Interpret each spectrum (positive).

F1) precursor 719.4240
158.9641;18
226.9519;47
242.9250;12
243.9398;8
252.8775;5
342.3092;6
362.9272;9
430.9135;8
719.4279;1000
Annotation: Tentative composition C42H64KO7+. Another ion of the same compound would help confirm this. Retention time: 13.9 min.

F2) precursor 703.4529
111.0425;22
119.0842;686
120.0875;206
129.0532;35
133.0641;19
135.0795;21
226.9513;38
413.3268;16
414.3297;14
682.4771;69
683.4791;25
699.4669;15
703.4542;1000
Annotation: Tentative composition C42H64NaO7+. Another ion of the same compound would help confirm this. Retention time: 14.0 min.
Peak assignments: m/z 703.4542 precursor; m/z 129.0532 C6H9O3+; m/z 119.0842 C9H11+

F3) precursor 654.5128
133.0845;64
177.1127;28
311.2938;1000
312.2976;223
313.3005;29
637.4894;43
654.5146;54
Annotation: Likely CCCCCCCCCCCCCCCCCC(=O)OCCOCCOCCOCCOCCOCCOCCOCCO or a close isomer (C34H68O10, [M+NH4]+). Likely class: Fatty Acyls. Retention time: 14.1 min.
Peak assignments: m/z 654.5146 precursor; m/z 637.4894 C34H69O10+ (loss of NH3); m/z 311.2938 C20H39O2+
Chance of each structure for C34H68O10 [M+NH4]+: CCCCCCCCCCCCCCCCCC(=O)OCCOCCOCCOCCOCCOCCOCCOCCO (0.73); other (0.27)

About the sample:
Organisms in the study include: Xenorhabdus, Photorhabdus
Mass spectrometer: impact
Preparation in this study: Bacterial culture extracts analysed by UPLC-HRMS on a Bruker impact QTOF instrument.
Study design: UPLC-HRMS screen of 30 entomopathogenic bacterial strains of the genera Xenorhabdus and Photorhabdus. Culture extracts of each strain were measured alongside blanks and medium controls to compare their metabolite profiles.
Study: Xenorhabdus Photorhabdus GoetheUni
